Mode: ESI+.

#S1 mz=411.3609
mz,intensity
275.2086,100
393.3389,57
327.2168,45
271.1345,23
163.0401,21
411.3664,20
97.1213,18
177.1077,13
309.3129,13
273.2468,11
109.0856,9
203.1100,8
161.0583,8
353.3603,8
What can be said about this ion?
The ion is C29H47O+. A better scan would help confirm this. Much of the strong signal is not assigned to this ion. RT 1180 s.

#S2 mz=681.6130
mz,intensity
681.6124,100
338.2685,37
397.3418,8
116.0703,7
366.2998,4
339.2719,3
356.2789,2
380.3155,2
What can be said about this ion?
Ion formula probably C41H81N2O5+. (p = 0.53). RT 1183 s.
Possible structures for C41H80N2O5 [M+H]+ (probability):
  24% CCCCCCCCCCCCCCCCCC(=O)OC(CCCCCCCCC)CCCCCCCC(=O)NC(CCCN)C(=O)O
  11% CCCCCCCCCCCCCCCCCC(=O)OC(CCCCCCCCCCCCCCC)CC(=O)NC(CCCN)C(=O)O
  6% 5-amino-2-(9-hexadecanoyloxyicosanoylamino)pentanoic acid, CCCCCCCCCCCCCCCC(=O)OC(CCCCCCCCCCC)CCCCCCCC(=O)NC(CCCN)C(=O)O
  59% none of these
Peak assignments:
  681.6124 C41H81N2O5+ (precursor)
  397.3418 C23H45N2O3+
  380.3155 C23H42NO3+
  366.2998 C22H40NO3+
  356.2789 C20H38NO4+
  338.2685 C20H36NO3+
  116.0703 C5H10NO2+

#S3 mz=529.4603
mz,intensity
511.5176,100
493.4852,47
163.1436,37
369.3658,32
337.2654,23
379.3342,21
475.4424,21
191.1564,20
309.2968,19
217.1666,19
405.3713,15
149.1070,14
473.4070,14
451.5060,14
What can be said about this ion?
The ion is C35H61O3+. A better scan would help confirm this. Much of the strong signal is not assigned to this ion. RT 1186 s.

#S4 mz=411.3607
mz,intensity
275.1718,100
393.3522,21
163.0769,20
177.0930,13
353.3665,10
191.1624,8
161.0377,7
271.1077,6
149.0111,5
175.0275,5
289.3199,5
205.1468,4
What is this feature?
Ion formula probably C29H47O+. A better scan would help confirm this. Much of the strong signal is not assigned to this ion. RT 1189 s.

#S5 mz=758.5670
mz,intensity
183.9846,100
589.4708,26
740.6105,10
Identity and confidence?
Ion formula probably C42H81NO8P+. A better scan would help confirm this. Much of the strong signal is not assigned to this ion. RT 1195 s.

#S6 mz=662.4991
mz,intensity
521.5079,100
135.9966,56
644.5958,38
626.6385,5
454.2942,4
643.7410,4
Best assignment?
Reads as inorganic or metal-containing ion. (p = 0.80). RT 1197 s.

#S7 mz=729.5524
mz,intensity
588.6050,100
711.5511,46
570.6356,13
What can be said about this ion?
The ion is C40H78N2O7P+. A better scan would help confirm this. Much of the strong signal is not assigned to this ion. RT 1199 s.

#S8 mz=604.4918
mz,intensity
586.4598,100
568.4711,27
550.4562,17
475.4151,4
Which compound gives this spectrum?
Ion C37H66NO5+, likely [M+H]+ of C37H65NO5; structure open. Class: Prenol lipids. A better scan would help confirm this. (p = 0.90). RT 1205 s.
Peak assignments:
  586.4598 C37H62O5+•
  568.4711 C37H62NO3+ (2 H2O lost)
  550.4562 C34H62O5+•
  475.4151 C31H55O3+

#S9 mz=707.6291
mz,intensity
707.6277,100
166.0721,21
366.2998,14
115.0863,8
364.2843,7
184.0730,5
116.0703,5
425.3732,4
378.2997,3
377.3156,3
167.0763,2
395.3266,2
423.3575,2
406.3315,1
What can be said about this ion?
Ion formula probably C43H83N2O5+. (p = 0.56). RT 1207 s.
Possible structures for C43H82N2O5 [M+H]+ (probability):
  41% CCCCCCCCC=CCCCCCCCC(=O)OC(CCCCCCCCCCC)CCCCCCCC(=O)NC(CCCN)C(=O)O
  5% CCCCCCCCC=CC(CCCCCCC(=O)NC(CCCN)C(=O)O)OC(=O)CCCCCCCCCCCCCCCCCCC
  54% none of these
Peak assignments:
  707.6277 C43H83N2O5+ (precursor)
  425.3732 C25H49N2O3+
  423.3575 C25H47N2O3+
  406.3315 C25H44NO3+
  395.3266 C23H43N2O3+
  378.2997 C23H40NO3+
  377.3156 C23H41N2O2+
  366.2998 C22H40NO3+
  364.2843 C22H38NO3+
  184.0730 C9H12O4+•
  116.0703 C5H10NO2+
  115.0863 C5H11N2O+

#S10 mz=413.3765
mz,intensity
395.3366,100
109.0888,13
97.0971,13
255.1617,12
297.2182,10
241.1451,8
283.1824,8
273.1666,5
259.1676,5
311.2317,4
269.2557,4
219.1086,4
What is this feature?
Ion formula probably C29H49O+. A better scan would help confirm this. Much of the strong signal is not assigned to this ion. RT 1214 s.

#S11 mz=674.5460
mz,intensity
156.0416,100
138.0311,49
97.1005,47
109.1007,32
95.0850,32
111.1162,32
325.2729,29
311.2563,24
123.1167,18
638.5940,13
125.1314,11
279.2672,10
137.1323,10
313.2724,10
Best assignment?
Ion C38H77NO6P+, likely [M+H]+ of C38H76NO6P; structure open. (p = 0.81). RT 1214 s.
Peak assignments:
  325.2729 C20H37O3+
  313.2724 C19H37O3+
  311.2563 C19H35O3+
  279.2672 C19H35O+
  156.0416 C3H11NO4P+
  138.0311 C3H9NO3P+
  137.1323 C10H17+
  125.1314 C9H17+
  123.1167 C9H15+
  111.1162 C8H15+
  109.1007 C8H13+
  97.1005 C7H13+
  95.0850 C7H11+

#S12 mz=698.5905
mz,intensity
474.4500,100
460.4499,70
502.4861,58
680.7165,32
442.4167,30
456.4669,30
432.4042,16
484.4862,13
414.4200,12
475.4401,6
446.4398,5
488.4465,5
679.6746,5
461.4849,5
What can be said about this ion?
Ion C41H80NO7+, likely [M+H]+ of C41H79NO7; structure open. Class: Glycerolipids. A better scan would help confirm this. (p = 0.93). RT 1218 s.
Peak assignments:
  474.4500 C28H60NO4+
  460.4499 C31H58NO+
  456.4669 C33H60+•
  432.4042 C25H54NO4+
  414.4200 C30H54+•

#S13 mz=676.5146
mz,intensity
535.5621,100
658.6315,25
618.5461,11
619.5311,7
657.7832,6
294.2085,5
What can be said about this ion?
Reads as inorganic or metal-containing ion. A better scan would help confirm this. (p = 0.78). RT 1219 s.

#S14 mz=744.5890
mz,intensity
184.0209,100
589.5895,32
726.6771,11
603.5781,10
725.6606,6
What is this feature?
Ion formula probably C42H83NO7P+. A better scan would help confirm this. Much of the strong signal is not assigned to this ion. RT 1220 s.

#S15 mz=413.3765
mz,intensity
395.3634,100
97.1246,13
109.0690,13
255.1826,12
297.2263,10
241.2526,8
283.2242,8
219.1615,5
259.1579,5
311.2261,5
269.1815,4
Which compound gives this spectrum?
Ion C29H49O+, likely [M+H]+ of C29H48O; structure open. RT 1223 s.

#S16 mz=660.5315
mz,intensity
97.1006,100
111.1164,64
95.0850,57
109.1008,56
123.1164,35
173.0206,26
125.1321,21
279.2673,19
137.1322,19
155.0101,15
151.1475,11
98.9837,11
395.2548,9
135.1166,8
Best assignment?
Ion formula probably C37H75NO6P+. (p = 0.87). RT 1225 s.
Peak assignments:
  395.2548 C19H40O6P+
  279.2673 C19H35O+
  173.0206 C3H10O6P+
  155.0101 C3H8O5P+
  151.1475 C11H19+
  137.1322 C10H17+
  135.1166 C10H15+
  125.1321 C9H17+
  123.1164 C9H15+
  111.1164 C8H15+
  109.1008 C8H13+
  98.9837 H4O4P+
  97.1006 C7H13+
  95.0850 C7H11+

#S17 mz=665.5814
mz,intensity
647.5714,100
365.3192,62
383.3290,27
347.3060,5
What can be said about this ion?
Ion C40H77N2O5+, likely [M+H]+ of C40H76N2O5; structure open. A better scan would help confirm this. (p = 0.92). RT 1225 s.
Possible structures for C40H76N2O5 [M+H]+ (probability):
  16% CCCCCCCCC=CCCCCCCCC(=O)OC(CCCCCCCCCCCCCC)CC(=O)NC(CCCN)C(=O)O (in silico)
  8% CCCCCCCCC=CCCCCCCCC(=O)OC(CCCCCCCC)CCCCCCCC(=O)NC(CCCN)C(=O)O
  76% none of these
Peak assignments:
  647.5714 C40H75N2O4+ (H2O lost)
  365.3192 C27H41+
  347.3060 C22H39N2O+

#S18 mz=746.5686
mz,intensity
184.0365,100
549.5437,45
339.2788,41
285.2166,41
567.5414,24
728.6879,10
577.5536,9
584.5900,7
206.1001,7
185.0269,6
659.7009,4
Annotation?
Tentatively the lipid PE 36:1 (C41H80NO8P, [M+H]+). (p = 0.58). RT 1226 s.
Peak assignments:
  577.5536 C38H73O3+
  184.0365 C4H11NO5P+

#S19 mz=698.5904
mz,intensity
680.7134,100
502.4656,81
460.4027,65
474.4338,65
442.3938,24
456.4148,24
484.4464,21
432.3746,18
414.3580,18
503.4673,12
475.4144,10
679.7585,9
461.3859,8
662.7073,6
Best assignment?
The ion is C41H80NO7+. A better scan would help confirm this. RT 1227 s.

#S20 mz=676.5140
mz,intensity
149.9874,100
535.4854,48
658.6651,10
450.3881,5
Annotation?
Reads as inorganic or metal-containing ion. A better scan would help confirm this. (p = 0.78). RT 1228 s.

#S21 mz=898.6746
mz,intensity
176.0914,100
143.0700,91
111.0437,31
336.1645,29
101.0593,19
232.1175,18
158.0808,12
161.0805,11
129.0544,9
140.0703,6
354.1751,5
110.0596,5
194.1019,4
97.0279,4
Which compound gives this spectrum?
Fragments with one fitting formula: 158.0808 C7H12NO3+, 143.0700 C7H11O3+, 140.0703 C7H10NO2+, 129.0544 C6H9O3+. No confident formula. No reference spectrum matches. RT 1231 s.

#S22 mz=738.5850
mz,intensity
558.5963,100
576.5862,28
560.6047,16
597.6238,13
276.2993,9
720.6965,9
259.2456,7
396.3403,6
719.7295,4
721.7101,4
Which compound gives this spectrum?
Ion C43H80NO8+, likely [M+H]+ of C43H79NO8; structure open. A better scan would help confirm this. (p = 0.92). RT 1236 s.
Peak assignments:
  558.5963 C39H76N+

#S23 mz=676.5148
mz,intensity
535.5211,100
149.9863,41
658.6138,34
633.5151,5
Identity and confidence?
Reads as inorganic or metal-containing ion. A better scan would help confirm this. (p = 0.78). RT 1238 s.

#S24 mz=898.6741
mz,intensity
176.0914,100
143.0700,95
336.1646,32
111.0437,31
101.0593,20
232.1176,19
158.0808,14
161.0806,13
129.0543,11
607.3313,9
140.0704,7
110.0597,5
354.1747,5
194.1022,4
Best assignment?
Fragments with one fitting formula: 158.0808 C7H12NO3+, 143.0700 C7H11O3+, 140.0704 C7H10NO2+, 129.0543 C6H9O3+, 111.0437 C6H7O2+. No confident formula. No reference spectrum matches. RT 1239 s.

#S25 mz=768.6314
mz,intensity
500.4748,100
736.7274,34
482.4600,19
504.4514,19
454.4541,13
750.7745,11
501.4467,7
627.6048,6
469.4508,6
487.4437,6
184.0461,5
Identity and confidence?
Ion formula probably C45H86NO8+. A better scan would help confirm this. RT 1240 s.

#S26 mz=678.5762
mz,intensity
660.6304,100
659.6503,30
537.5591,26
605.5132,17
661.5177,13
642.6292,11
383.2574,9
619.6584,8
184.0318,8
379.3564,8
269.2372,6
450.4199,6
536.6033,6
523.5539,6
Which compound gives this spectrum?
The ion is C38H81NO6P+. A better scan would help confirm this. RT 1244 s.

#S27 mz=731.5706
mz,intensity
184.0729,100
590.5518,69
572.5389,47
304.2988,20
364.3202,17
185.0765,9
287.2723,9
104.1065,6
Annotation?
Mass differences fit C2H8NO4P to 590.5518. Fragments with one fitting formula: 104.1065 C5H14NO+. Candidate ion formulas, none certain: C40H80N2O7P+ (91% of fragment height). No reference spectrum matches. RT 1246 s.

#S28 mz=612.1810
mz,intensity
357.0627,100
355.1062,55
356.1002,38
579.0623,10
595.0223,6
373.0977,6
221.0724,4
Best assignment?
Reads as siloxane background ion. A better scan would help confirm this. (p = 0.93). RT 1248 s.

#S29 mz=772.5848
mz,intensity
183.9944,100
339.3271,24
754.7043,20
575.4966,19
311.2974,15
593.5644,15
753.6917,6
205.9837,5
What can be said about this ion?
Ion C43H83NO8P+, likely [M+H]+ of C43H82NO8P; structure open. A better scan would help confirm this. (p = 0.70). RT 1250 s.
Peak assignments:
  593.5644 C42H73O+
  205.9837 C5H5NO6P+

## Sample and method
Source given for the study: soil microbial community
Mass spectrometer: LTQ Orbitrap Velos Pro
Study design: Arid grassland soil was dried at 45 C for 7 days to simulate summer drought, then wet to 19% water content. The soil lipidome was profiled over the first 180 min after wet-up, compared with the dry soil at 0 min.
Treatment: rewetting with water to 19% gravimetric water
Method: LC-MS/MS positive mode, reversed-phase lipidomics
Material: arid grassland soil
Time: 90 min after wet-up
Dataset: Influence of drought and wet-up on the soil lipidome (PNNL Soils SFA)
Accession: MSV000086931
